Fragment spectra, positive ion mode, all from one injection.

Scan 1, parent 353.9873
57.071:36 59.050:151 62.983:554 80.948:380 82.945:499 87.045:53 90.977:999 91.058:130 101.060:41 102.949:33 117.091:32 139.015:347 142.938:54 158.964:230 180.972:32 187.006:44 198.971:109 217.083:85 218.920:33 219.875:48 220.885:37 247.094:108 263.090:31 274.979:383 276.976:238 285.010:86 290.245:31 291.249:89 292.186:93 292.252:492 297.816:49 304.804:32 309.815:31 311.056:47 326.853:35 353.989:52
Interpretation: Likely inorganic or metal-containing ion. Confidence 0.80. Retention 73.1 min.

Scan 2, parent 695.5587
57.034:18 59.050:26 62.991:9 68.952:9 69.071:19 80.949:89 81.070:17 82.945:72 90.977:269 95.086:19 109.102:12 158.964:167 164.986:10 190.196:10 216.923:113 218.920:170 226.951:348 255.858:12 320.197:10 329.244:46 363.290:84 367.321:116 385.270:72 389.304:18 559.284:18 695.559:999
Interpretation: Likely inorganic or metal-containing ion. Confidence 0.80. Retention 73.1 min.

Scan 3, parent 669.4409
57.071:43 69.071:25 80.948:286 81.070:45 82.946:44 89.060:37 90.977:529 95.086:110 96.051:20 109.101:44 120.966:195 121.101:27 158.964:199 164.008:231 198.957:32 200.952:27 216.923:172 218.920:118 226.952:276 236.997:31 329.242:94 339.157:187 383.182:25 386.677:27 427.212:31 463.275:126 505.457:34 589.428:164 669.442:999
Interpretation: Composition C42H63NaO3P+; not identified further. Another ion of the same compound would help confirm this. Some main peaks are unassigned, so the spectrum may be mixed. Retention 73.2 min.

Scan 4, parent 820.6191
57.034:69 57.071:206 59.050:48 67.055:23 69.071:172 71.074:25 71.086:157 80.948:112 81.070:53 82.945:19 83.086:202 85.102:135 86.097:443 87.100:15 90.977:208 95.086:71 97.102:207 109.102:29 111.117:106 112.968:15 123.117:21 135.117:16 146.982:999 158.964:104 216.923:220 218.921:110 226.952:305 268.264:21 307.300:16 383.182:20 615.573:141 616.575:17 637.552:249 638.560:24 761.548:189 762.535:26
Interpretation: A weak lead: PC O-38:3, C46H88NO7P, [M+Na]+. Confidence 0.55. Retention 73.2 min.

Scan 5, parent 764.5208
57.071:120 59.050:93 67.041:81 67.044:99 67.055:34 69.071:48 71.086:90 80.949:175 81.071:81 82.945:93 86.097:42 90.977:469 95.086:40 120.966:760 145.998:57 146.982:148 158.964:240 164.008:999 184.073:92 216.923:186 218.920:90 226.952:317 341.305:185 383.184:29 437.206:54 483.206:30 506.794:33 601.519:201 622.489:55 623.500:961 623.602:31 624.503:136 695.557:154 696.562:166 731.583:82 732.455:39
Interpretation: Ion formula probably C41H76NNaO8P+. A better scan would help confirm this. Retention 73.2 min.

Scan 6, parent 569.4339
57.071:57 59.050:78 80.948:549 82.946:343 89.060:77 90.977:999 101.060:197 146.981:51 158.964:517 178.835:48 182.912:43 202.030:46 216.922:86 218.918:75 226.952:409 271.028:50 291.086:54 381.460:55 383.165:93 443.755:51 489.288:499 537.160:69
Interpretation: Small ions: 101.060 C5H9O2+, 89.060 C4H9O2+, 59.050 C3H7O+. Retention 73.2 min.

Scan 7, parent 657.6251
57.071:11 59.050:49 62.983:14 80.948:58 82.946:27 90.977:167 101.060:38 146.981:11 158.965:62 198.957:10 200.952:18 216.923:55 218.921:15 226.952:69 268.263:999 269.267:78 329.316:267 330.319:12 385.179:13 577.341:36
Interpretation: Ion formula probably C38H81N4O4+. Confidence 0.87. Retention 73.2 min.
Candidates for C19H40N2O2 [2M+H]+, with the chance of each: N,N-dimethyl-3-(tetradecanoylamino)propan-1-amine oxide, CCCCCCCCCCCCCC(=O)NCCC[N+](C)(C)[O-]: 0.30 | not listed: 0.70

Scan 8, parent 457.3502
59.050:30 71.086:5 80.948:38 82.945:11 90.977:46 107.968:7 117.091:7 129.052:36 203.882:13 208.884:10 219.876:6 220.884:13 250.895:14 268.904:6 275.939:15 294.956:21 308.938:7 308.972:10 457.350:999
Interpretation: Small ions: 117.091 C6H13O2+, 71.086 C5H11+. Retention 73.2 min.

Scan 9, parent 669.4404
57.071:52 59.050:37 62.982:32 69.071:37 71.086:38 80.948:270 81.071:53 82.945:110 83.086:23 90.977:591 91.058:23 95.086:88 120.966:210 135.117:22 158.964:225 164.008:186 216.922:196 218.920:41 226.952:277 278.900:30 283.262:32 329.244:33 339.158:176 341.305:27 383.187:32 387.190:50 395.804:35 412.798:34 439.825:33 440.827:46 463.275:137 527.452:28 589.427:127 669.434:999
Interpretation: Small ions: 95.086 C7H11+, 81.071 C6H9+, 71.086 C5H11+. Retention 73.3 min.

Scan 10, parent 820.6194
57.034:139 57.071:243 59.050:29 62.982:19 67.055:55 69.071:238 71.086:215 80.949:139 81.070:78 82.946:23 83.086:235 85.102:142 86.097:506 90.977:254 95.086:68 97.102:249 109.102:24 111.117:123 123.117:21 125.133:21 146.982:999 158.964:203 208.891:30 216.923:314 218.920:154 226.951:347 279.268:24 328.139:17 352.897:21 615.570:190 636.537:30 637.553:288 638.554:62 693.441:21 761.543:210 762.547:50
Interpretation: A weak lead: PC O-38:3, C46H88NO7P, [M+Na]+. Confidence 0.55. Retention 73.3 min.

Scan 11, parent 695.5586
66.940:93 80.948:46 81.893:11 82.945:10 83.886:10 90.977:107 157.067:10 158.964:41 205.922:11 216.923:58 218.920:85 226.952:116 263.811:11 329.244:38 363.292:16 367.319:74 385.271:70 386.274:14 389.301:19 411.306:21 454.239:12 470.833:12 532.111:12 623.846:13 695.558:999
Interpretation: Likely inorganic or metal-containing ion. A better scan would help confirm this. Confidence 0.78. Retention 73.3 min.

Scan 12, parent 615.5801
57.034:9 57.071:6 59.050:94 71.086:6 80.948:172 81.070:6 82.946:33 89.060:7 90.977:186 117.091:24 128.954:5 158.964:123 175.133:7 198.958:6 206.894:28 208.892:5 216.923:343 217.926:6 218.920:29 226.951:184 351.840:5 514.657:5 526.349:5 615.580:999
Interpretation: Likely inorganic or metal-containing ion. Confidence 0.80. Retention 73.4 min.

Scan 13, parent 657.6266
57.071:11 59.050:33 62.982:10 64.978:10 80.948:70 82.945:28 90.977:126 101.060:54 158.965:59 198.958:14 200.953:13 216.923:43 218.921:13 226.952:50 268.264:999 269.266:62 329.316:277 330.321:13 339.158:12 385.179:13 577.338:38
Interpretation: Ion formula probably C38H81N4O4+. Confidence 0.87. Retention 73.4 min.
Candidates for C19H40N2O2 [2M+H]+, with the chance of each: N,N-dimethyl-3-(tetradecanoylamino)propan-1-amine oxide, CCCCCCCCCCCCCC(=O)NCCC[N+](C)(C)[O-]: 0.30 | not listed: 0.70

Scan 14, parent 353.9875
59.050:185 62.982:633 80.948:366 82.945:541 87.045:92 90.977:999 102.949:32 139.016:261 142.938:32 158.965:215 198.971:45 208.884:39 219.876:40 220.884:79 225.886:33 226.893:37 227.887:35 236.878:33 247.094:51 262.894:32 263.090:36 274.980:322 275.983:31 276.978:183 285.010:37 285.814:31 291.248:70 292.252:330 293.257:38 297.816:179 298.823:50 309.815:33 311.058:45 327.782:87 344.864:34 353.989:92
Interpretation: Likely inorganic or metal-containing ion. Confidence 0.80. Retention 73.4 min.

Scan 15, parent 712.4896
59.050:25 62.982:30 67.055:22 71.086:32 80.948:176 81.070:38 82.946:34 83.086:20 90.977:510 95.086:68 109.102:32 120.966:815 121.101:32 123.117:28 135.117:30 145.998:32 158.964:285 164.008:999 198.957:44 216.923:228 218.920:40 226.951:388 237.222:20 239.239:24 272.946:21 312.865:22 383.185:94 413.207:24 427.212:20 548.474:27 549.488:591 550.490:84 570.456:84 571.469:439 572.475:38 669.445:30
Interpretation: Likely formula C37H72NO8P ([M+Na]+, ion C37H72NNaO8P+). Some main peaks are unassigned, so the spectrum may be mixed. Retention 73.4 min.

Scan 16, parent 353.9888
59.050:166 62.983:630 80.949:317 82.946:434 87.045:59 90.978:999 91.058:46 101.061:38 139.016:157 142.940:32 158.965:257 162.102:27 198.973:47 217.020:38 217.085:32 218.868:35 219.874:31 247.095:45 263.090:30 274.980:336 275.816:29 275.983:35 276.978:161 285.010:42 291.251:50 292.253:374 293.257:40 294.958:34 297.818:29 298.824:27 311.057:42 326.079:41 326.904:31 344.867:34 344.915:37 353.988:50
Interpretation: Likely inorganic or metal-containing ion. Confidence 0.80. Retention 73.5 min.

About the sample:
Organism: Bathymodiolus gladius
Instrument: Q Exactive
Preparation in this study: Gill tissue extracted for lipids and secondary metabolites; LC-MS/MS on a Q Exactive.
Sample metadata: material: gill tissue
Title: Bathymodiolus comp
Accession: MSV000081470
